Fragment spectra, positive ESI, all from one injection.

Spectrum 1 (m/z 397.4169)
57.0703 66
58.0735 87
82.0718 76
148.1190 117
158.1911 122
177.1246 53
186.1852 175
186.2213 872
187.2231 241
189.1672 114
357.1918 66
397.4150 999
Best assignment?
Ion C25H53N2O+, likely [M+H]+ of C25H52N2O; structure open. This scan alone may not settle the call. Confidence 0.75. RT = 10.1 min.
Chance of each structure for C25H52N2O [M+H]+: 0.15 1,3-didodecylurea, CCCCCCCCCCCCNC(=O)NCCCCCCCCCCCC; 0.85 not listed
Peak formulas, by exact mass: 57.0703: C4H9+; 186.1852: C11H24NO+; 186.2213: C12H28N+; 397.4150: precursor

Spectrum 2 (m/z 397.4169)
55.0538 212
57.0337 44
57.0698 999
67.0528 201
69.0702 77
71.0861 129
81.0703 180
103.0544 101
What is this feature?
Ion C25H53N2O+, likely [M+H]+ of C25H52N2O; structure open. Confidence 0.75. RT = 10.1 min.
Chance of each structure for C25H52N2O [M+H]+: 0.21 1,3-didodecylurea, CCCCCCCCCCCCNC(=O)NCCCCCCCCCCCC; 0.79 not listed
Peak formulas, by exact mass: 55.0538: C4H7+; 57.0337: C3H5O+; 57.0698: C4H9+; 69.0702: C5H9+; 71.0861: C5H11+; 81.0703: C6H9+

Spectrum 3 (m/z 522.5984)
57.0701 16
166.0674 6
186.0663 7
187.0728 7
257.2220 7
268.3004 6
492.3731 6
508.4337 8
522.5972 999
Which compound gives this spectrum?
[M+H]+ of C36H75N; a weak lead is N,N-Didodecyl-1-dodecanamine, CCCCCCCCCCCCN(CCCCCCCCCCCC)CCCCCCCCCCCC or something close to it. RT = 10.1 min

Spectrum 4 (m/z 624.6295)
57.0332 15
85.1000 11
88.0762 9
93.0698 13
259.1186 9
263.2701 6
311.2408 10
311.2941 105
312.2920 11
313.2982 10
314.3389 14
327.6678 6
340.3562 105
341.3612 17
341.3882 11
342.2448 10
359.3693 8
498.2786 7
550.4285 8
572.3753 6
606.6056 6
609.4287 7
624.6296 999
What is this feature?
[M+H]+ of C40H81NO3; a weak lead is 2-[2-hydroxyethyl(octadecyl)amino]ethyl octadecanoate, CCCCCCCCCCCCCCCCCCN(CCO)CCOC(=O)CCCCCCCCCCCCCCCCC or something close to it. Likely class: Fatty Acyls. Confidence 0.66. RT = 10.2 min.
Chance of each structure for C40H81NO3 [M+H]+: 0.66 2-[2-hydroxyethyl(octadecyl)amino]ethyl octadecanoate, CCCCCCCCCCCCCCCCCCN(CCO)CCOC(=O)CCCCCCCCCCCCCCCCC; 0.34 not listed
Peak formulas, by exact mass: 57.0332: C3H5O+; 88.0762: C4H10NO+; 93.0698: C7H9+; 311.2941: C20H39O2+; 340.3562: C22H46NO+; 624.6296: precursor

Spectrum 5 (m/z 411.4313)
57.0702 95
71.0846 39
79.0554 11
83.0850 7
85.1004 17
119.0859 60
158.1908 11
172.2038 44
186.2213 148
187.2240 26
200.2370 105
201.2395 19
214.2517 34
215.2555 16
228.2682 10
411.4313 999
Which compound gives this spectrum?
Ion formula probably C26H55N2O+. Confidence 0.81. RT = 10.2 min.
Peak formulas, by exact mass: 57.0702: C4H9+; 71.0846: C5H11+; 83.0850: C6H11+; 85.1004: C6H13+; 119.0859: C9H11+; 158.1908: C10H24N+; 186.2213: C12H28N+; 200.2370: C13H30N+; 214.2517: C14H32N+; 228.2682: C15H34N+; 411.4313: precursor

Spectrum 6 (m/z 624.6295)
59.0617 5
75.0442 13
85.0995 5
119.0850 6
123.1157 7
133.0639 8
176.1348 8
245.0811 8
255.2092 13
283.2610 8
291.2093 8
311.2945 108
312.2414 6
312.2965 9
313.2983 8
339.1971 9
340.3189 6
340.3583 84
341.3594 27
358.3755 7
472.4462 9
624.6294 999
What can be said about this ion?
[M+H]+ of C40H81NO3; a weak lead is 2-[2-hydroxyethyl(octadecyl)amino]ethyl octadecanoate, CCCCCCCCCCCCCCCCCCN(CCO)CCOC(=O)CCCCCCCCCCCCCCCCC or something close to it. Likely class: Fatty Acyls. Confidence 0.65. RT = 10.2 min.
Chance of each structure for C40H81NO3 [M+H]+: 0.65 2-[2-hydroxyethyl(octadecyl)amino]ethyl octadecanoate, CCCCCCCCCCCCCCCCCCN(CCO)CCOC(=O)CCCCCCCCCCCCCCCCC; 0.35 not listed
Peak formulas, by exact mass: 75.0442: C3H7O2+; 119.0850: C9H11+; 123.1157: C9H15+; 311.2945: C20H39O2+; 340.3189: C21H42NO2+; 340.3583: C22H46NO+; 624.6294: precursor

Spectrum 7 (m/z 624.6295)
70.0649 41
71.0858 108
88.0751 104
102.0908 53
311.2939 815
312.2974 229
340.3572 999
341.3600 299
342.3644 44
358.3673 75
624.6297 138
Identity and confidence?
Likely 2-[2-hydroxyethyl(octadecyl)amino]ethyl octadecanoate, CCCCCCCCCCCCCCCCCCN(CCO)CCOC(=O)CCCCCCCCCCCCCCCCC or a close isomer (C40H81NO3, [M+H]+). Likely class: Fatty Acyls. Confidence 0.70. RT = 10.2 min.
Chance of each structure for C40H81NO3 [M+H]+: 0.70 2-[2-hydroxyethyl(octadecyl)amino]ethyl octadecanoate, CCCCCCCCCCCCCCCCCCN(CCO)CCOC(=O)CCCCCCCCCCCCCCCCC; 0.30 not listed
Peak formulas, by exact mass: 70.0649: C4H8N+; 71.0858: C5H11+; 88.0751: C4H10NO+; 102.0908: C5H12NO+; 311.2939: C20H39O2+; 340.3572: C22H46NO+; 358.3673: C22H48NO2+; 624.6297: precursor

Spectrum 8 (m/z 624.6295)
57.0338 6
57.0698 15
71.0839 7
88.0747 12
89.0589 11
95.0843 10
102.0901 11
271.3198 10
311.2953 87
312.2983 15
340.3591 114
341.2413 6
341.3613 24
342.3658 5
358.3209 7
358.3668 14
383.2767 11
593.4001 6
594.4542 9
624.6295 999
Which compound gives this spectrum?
Composition C40H82NO3+; not identified further. This scan alone may not settle the call. RT = 10.2 min

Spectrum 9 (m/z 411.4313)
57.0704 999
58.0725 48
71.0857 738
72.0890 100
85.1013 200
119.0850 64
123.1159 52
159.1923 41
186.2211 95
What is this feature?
Ion C26H55N2O+, likely [M+H]+ of C26H54N2O; structure open. Confidence 0.78. RT = 10.2 min.
Peak formulas, by exact mass: 57.0704: C4H9+; 71.0857: C5H11+; 85.1013: C6H13+; 119.0850: C9H11+; 123.1159: C9H15+; 186.2211: C12H28N+

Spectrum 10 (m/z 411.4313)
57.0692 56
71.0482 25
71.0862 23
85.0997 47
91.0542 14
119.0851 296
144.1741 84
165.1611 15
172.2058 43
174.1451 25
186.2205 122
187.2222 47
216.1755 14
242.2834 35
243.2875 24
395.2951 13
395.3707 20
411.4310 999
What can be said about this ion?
Ion formula probably C26H55N2O+. Confidence 0.81. RT = 10.2 min.
Peak formulas, by exact mass: 57.0692: C4H9+; 71.0482: C4H7O+; 71.0862: C5H11+; 91.0542: C7H7+; 119.0851: C9H11+; 144.1741: C9H22N+; 172.2058: C11H26N+; 186.2205: C12H28N+; 242.2834: C16H36N+; 411.4310: precursor

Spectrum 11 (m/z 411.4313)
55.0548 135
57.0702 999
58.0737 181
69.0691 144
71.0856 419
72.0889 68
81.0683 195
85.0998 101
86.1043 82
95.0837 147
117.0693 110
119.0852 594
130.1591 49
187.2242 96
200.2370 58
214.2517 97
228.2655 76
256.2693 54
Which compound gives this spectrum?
Ion C26H55N2O+, likely [M+H]+ of C26H54N2O; structure open. Confidence 0.76. RT = 10.2 min.
Peak formulas, by exact mass: 55.0548: C4H7+; 57.0702: C4H9+; 69.0691: C5H9+; 71.0856: C5H11+; 119.0852: C9H11+; 130.1591: C8H20N+; 200.2370: C13H30N+; 214.2517: C14H32N+

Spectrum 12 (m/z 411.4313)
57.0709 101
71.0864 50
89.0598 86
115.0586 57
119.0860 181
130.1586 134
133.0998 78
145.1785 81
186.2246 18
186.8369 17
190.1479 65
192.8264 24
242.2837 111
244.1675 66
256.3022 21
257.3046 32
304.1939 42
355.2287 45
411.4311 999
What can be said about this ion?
Ion formula probably C26H55N2O+. This scan alone may not settle the call. RT = 10.2 min

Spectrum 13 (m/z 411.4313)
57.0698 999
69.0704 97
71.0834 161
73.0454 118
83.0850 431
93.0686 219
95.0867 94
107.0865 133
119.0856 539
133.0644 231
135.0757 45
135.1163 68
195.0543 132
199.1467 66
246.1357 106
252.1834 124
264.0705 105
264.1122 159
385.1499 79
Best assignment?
Ion C26H55N2O+, likely [M+H]+ of C26H54N2O; structure open. This scan alone may not settle the call. Confidence 0.74. RT = 10.2 min.
Peak formulas, by exact mass: 57.0698: C4H9+; 69.0704: C5H9+; 83.0850: C6H11+; 119.0856: C9H11+; 135.1163: C10H15+

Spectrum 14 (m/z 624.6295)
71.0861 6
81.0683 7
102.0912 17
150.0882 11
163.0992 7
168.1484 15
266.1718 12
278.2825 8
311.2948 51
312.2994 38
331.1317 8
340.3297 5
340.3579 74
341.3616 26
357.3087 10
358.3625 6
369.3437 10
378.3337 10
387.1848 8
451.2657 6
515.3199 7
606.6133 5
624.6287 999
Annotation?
Composition C40H82NO3+; not identified further. This scan alone may not settle the call. Confidence 0.93. RT = 10.2 min.
Chance of each structure for C40H81NO3 [M+H]+: 0.16 2-[2-hydroxyethyl(octadecyl)amino]ethyl octadecanoate, CCCCCCCCCCCCCCCCCCN(CCO)CCOC(=O)CCCCCCCCCCCCCCCCC; 0.84 not listed
Peak formulas, by exact mass: 71.0861: C5H11+; 102.0912: C5H12NO+; 278.2825: C19H36N+; 311.2948: C20H39O2+; 340.3579: C22H46NO+; 624.6287: precursor

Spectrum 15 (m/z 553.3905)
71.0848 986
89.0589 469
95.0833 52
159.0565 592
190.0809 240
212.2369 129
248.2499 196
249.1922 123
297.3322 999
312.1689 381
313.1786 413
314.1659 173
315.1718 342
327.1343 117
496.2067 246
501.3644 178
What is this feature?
Ion formula probably C30H58NaO5S+. This scan alone may not settle the call. RT = 10.3 min

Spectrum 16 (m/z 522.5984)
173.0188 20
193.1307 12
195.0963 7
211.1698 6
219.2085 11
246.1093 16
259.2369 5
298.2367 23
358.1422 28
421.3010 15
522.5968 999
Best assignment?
Ion formula probably C36H76N+. RT = 10.3 min

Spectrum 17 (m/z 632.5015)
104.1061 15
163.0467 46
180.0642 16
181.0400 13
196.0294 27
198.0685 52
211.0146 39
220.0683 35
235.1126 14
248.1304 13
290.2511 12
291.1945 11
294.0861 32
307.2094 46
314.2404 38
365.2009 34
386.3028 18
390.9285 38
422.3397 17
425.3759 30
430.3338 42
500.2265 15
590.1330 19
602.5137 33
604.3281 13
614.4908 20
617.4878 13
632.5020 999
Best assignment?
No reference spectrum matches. No formula scored well. Mass differences fit H2O to 614.4908. Fragments with one fitting formula: 104.1061 C5H14NO+. Possible markers: 104.1061 (choline). RT = 10.3 min

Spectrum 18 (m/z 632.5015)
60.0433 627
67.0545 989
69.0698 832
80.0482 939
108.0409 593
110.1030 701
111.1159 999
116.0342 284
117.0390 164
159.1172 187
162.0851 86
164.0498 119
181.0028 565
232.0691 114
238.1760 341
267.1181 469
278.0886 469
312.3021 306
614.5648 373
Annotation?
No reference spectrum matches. No formula scored well. Fragments with one fitting formula: 159.1172 C12H15+, 116.0342 C4H6NO3+, 111.1159 C8H15+, 69.0698 C5H9+, 67.0545 C5H7+. RT = 10.3 min

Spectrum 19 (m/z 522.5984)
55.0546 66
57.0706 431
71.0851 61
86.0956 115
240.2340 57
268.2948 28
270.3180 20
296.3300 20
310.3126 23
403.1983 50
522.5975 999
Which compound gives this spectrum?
Ion C36H76N+, likely [M+H]+ of C36H75N; structure open. Likely class: Organonitrogen compounds. Confidence 0.79. RT = 10.3 min.
Chance of each structure for C36H75N [M+H]+: 0.26 N,N-Didodecyl-1-dodecanamine, CCCCCCCCCCCCN(CCCCCCCCCCCC)CCCCCCCCCCCC; 0.09 N-methylpentatriacontan-1-amine, CCCCCCCCCCCCCCCCCCCCCCCCCCCCCCCCCCCNC; 0.05 10-methyl-N,N-bis(10-methylundecyl)undecan-1-amine, CC(C)CCCCCCCCCN(CCCCCCCCCC(C)C)CCCCCCCCCC(C)C; 0.03 N,N-dimethyltetratriacontan-1-amine, CCCCCCCCCCCCCCCCCCCCCCCCCCCCCCCCCCN(C)C; 0.57 not listed
Peak formulas, by exact mass: 55.0546: C4H7+; 57.0706: C4H9+; 71.0851: C5H11+; 86.0956: C5H12N+; 296.3300: C20H42N+; 522.5975: precursor

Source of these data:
Organism: Tunicata
Acquired on: 6545 Q-TOF LC/MS
Preparation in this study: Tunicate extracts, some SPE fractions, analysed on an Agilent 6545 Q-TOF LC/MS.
Material: tunicate
Method: Agilent 6545 Q-TOF LC/MS
Data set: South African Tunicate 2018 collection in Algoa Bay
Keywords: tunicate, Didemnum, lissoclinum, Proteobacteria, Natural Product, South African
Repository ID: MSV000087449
